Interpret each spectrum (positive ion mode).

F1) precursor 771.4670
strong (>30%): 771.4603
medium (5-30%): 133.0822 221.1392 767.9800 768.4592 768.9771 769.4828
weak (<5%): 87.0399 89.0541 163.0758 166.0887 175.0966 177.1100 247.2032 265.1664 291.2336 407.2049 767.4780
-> Not annotated. RT 276 s.

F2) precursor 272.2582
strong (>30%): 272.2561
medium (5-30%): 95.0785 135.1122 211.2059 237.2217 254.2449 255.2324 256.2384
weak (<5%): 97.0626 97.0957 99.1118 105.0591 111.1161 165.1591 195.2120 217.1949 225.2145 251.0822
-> C16H34NO2+; most likely C16H33NO2 as [M+H]+. No structure assigned. RT 273 s.
Fragment ions: m/z 272.2561 C16H34NO2+ (precursor) | m/z 255.2324 C16H31O2+ loss of NH3 | m/z 254.2449 C16H32NO+ loss of H2O | m/z 237.2217 C16H29O+ loss of H2O + NH3 | m/z 211.2059 C14H27O+ loss of C2H7NO | m/z 111.1161 C8H15+ loss of C8H19NO2

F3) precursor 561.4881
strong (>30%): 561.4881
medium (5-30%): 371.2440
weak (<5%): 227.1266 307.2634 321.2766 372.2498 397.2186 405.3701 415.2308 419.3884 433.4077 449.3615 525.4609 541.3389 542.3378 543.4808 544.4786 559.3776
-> Tentative composition C36H65O4+. A better scan would help confirm this. RT 279 s.

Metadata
Sample origin: Homo sapiens
MS platform: maXis
Study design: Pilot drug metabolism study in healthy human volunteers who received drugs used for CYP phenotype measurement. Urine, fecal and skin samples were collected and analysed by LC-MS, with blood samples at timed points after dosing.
Clinical group: healthy
Material: skin
Dataset: DrugMetabolism
Repository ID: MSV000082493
